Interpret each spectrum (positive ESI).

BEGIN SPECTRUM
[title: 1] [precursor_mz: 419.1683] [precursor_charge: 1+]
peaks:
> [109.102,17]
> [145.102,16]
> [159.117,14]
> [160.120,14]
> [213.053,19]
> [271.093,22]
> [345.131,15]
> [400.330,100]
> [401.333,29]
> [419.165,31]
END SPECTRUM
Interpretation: Ion formula probably C20H28NaO8+. Another ion of the same compound would help confirm this. It comes off at 1.2 min.

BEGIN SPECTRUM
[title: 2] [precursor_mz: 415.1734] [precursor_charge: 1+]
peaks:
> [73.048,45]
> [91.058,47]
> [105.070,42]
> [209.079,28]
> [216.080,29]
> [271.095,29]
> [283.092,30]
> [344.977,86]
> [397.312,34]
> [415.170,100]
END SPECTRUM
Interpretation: Small ions: 105.070 C8H9+. It comes off at 1.3 min.

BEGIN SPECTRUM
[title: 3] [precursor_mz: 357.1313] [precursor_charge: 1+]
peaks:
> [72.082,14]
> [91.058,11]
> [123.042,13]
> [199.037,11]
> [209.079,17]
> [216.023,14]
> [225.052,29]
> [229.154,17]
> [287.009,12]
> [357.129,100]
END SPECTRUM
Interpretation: Small ions: 72.082 C4H10N+. It comes off at 1.2 min.

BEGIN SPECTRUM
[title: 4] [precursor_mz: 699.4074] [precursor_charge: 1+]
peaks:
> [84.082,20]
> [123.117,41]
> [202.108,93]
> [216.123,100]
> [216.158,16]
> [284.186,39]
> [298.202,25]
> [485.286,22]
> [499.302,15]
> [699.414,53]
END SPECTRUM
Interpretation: Small ions: 123.117 C9H15+, 84.082 C5H10N+. Possible markers: 84.082 (lysine or pipecolate immonium). It comes off at 1.3 min.

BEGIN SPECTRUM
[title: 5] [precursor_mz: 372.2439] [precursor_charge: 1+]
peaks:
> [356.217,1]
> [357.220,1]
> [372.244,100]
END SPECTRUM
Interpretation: Composition C25H30N3+; not identified further. It comes off at 1.2 min.

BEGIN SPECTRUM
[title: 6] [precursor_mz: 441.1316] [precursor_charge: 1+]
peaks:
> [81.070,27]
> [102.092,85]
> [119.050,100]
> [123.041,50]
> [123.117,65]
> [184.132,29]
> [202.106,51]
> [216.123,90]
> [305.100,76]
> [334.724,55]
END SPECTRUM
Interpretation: Small ions: 123.117 C9H15+, 102.092 C5H12NO+, 81.070 C6H9+. The spectrum may be mixed. It comes off at 1.3 min.

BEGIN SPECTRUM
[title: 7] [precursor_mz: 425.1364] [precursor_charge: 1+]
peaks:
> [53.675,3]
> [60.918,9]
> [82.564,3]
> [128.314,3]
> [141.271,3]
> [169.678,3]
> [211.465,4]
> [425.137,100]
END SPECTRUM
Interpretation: Ion formula probably C22H26KO6+. Another ion of the same compound would help confirm this. It comes off at 1.5 min.

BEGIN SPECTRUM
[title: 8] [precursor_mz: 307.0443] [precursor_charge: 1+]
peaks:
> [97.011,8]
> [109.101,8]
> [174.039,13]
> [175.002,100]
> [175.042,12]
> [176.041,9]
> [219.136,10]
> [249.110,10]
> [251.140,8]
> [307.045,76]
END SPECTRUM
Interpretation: Precursor loses C5H8O4 to 175.002. It comes off at 1.2 min.

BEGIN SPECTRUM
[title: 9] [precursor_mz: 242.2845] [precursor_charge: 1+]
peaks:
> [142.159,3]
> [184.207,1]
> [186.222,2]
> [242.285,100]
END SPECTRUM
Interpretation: Tentatively Tetrabutylammonium, CCCC[N+](CCCC)(CCCC)CCCC (C16H36N, [M]+). It comes off at 1.6 min.
Peaks:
242.285 precursor
186.222 C12H28N+ loss of C4H8
184.207 C12H26N+ loss of C4H10
142.159 C9H20N+ loss of C7H16
Ranked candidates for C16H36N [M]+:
Tetrabutylammonium, CCCC[N+](CCCC)(CCCC)CCCC, p=0.54
none of these, p=0.46

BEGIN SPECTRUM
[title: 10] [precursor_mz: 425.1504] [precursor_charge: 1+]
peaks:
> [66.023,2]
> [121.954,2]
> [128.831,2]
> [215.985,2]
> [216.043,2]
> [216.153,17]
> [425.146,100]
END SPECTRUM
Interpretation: No annotation. The spectrum may be mixed. It comes off at 1.5 min.

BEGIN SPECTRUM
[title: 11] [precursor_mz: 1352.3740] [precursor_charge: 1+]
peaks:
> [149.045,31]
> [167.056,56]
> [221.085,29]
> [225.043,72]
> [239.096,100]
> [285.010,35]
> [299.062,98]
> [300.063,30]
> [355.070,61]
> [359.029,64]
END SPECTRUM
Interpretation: Small ions: 149.045 C5H9O5+. It comes off at 1.4 min.

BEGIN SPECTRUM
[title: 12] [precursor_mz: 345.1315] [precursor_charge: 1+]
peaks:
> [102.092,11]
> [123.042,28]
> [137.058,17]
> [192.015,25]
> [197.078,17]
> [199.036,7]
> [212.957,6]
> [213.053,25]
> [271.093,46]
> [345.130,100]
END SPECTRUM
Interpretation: Small ions: 102.092 C5H12NO+. It comes off at 1.2 min.

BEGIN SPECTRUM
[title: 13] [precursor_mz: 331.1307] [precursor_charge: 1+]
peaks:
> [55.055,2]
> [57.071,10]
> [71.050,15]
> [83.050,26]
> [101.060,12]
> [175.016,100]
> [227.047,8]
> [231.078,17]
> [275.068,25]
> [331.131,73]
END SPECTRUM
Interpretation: Precursor loses C4H8 to 275.068. Small ions: 101.060 C5H9O2+, 83.050 C5H7O+, 71.050 C4H7O+, 57.071 C4H9+. Formula candidates: C20H20NaO3+, score 0.22. It comes off at 1.7 min.

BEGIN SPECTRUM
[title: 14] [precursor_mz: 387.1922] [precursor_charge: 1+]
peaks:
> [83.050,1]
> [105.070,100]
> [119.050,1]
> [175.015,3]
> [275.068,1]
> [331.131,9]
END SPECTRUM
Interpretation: Formula candidates: C21H27N2O5+, score 0.76. The first would be C21H26N2O5 as [M+H]+. Assuming C21H27N2O5+: main product ions: 331.131 C17H19N2O5+, 105.070 C8H9+. The spectrum may be mixed. It comes off at 1.5 min.

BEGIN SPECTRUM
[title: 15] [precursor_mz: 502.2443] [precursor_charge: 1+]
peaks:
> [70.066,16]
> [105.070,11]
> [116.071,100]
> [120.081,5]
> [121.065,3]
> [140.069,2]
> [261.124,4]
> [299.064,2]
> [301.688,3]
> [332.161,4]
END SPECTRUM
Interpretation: Small ions: 116.071 C5H10NO2+, 105.070 C8H9+, 70.066 C4H8N+. Possible markers: 70.066 (proline immonium). It comes off at 1.3 min.

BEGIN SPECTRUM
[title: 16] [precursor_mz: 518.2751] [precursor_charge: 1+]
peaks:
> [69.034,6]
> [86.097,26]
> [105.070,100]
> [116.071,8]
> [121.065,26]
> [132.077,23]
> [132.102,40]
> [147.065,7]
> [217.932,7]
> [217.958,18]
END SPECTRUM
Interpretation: Small ions: 132.102 C6H14NO2+, 121.065 C8H9O+, 116.071 C5H10NO2+, 105.070 C8H9+, 86.097 C5H12N+, 69.034 C4H5O+. Possible markers: 86.097 (leucine or isoleucine immonium). It comes off at 1.4 min.

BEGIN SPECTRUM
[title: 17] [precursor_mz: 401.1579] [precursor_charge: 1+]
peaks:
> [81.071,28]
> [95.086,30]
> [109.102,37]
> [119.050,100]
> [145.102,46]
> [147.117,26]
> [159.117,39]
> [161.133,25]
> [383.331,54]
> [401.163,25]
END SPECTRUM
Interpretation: Ion formula probably C20H26NaO7+. This scan alone may not settle the call. It comes off at 1.2 min.
Peaks:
401.163 precursor
161.133 C12H17+
159.117 C12H15+
147.117 C11H15+
145.102 C11H13+
119.050 C8H7O+
109.102 C8H13+
95.086 C7H11+
81.071 C6H9+

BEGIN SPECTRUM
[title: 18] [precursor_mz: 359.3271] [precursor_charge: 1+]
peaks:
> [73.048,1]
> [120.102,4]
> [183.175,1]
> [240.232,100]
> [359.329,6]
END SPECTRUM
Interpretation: [M]+ of C20H43N2O3; probably CCCCCCCCCCCC(=O)NCCC[N+](C)(C)CC(O)CO or a near isomer. It comes off at 1.6 min.
Peaks:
359.329 precursor
240.232 C15H30NO+ loss of C5H13NO2
Ranked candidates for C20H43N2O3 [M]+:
CCCCCCCCCCCC(=O)NCCC[N+](C)(C)CC(O)CO, p=0.73
none of these, p=0.27

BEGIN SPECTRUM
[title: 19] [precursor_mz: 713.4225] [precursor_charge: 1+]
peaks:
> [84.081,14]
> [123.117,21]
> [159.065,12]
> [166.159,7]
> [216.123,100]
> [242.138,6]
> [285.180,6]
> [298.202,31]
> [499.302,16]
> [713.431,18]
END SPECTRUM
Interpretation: Ion formula probably C36H61N2O12+. It comes off at 1.3 min.
Peaks:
713.431 precursor
499.302 C25H43N2O8+
298.202 C16H28NO4+
216.123 C10H18NO4+
166.159 C11H20N+
159.065 C7H11O4+
123.117 C9H15+
84.081 C5H10N+

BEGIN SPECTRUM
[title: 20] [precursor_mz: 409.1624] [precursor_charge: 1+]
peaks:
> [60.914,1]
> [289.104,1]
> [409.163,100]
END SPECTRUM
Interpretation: Ion formula probably C22H26NaO6+. This scan alone may not settle the call. It comes off at 1.5 min.

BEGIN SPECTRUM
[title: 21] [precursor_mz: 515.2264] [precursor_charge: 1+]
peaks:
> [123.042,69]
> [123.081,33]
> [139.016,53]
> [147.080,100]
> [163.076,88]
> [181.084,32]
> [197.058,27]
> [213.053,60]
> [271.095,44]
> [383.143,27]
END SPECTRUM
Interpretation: Small ions: 123.081 C8H11O+. It comes off at 1.4 min.

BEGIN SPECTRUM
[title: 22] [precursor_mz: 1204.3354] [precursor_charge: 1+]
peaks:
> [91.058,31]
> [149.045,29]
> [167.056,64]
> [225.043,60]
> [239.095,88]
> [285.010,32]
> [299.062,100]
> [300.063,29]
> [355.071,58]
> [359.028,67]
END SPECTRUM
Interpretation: Reads as siloxane background ion. It comes off at 1.6 min.

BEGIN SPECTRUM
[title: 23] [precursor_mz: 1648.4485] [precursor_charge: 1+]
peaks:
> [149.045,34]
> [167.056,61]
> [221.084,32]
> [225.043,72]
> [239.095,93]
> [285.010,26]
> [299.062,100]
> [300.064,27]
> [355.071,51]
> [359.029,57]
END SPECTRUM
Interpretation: Reads as siloxane background ion. It comes off at 1.6 min.

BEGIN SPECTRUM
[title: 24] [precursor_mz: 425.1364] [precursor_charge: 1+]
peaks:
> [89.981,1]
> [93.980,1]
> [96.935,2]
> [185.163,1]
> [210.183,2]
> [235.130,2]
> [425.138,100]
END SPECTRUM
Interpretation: Ion formula probably C22H26KO6+. Another ion of the same compound would help confirm this. It comes off at 1.3 min.

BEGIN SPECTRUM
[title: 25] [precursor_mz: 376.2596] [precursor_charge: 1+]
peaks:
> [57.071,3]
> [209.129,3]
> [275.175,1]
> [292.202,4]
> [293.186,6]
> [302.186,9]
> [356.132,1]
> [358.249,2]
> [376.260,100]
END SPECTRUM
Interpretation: Composition C21H34N3O3+; not identified further. It comes off at 1.4 min.

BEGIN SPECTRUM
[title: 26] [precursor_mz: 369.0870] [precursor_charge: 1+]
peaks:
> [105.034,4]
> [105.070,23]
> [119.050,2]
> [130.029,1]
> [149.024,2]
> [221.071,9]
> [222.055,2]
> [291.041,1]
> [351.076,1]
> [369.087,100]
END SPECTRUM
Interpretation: C22H13N2O4+; most likely C22H12N2O4 as [M+H]+. No structure assigned. The spectrum may be mixed. It comes off at 1.4 min.

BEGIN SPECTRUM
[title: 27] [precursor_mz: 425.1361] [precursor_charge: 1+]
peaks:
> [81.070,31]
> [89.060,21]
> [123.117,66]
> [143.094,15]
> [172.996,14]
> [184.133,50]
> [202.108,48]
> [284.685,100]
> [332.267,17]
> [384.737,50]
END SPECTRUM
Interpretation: Composition C22H26KO6+; not identified further. Another ion of the same compound would help confirm this. The spectrum may be mixed. It comes off at 1.6 min.

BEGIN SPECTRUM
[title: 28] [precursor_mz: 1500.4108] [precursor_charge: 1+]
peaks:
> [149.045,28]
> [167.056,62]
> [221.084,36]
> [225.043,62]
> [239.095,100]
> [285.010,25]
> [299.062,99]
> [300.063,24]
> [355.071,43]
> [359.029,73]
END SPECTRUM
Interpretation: Reads as siloxane background ion. It comes off at 1.7 min.

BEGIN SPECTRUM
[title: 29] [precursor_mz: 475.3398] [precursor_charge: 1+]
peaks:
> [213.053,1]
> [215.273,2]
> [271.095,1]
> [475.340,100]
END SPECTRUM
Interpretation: Composition C27H48NaO5+; not identified further. Another ion of the same compound would help confirm this. It comes off at 1.3 min.

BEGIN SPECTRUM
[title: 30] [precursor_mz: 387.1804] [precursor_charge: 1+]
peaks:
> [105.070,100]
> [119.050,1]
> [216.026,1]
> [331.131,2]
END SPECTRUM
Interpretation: C22H27O6+; most likely C22H26O6 as [M+H]+. No structure assigned. It comes off at 1.5 min.
Peaks:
105.070 C8H9+
Ranked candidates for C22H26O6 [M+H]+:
Cc1ccc(C2OC3COC(c4ccc(C)cc4)OC3C(C(O)CO)O2)cc1, p=0.44
Cc1ccccc1C1OC2COC(c3ccccc3C)OC2C(C(O)CO)O1, p=0.05
Cc1ccc(COC2OC3COC(c4ccc(C)cc4)OC3C(O)C2O)cc1, p=0.04
none of these, p=0.47

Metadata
Species: Danio rerio
MS platform: Thermo Q Exactive HF-X Orbitrap
Material: muscle
Genotype: tango2 mutant
Method: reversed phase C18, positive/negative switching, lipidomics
Time: 4 weeks
Sample: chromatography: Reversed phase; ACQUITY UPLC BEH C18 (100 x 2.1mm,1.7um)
Dataset: Lipidomics of Tango2 Deficient and Wildtype Zebrafish Muscle Tissue
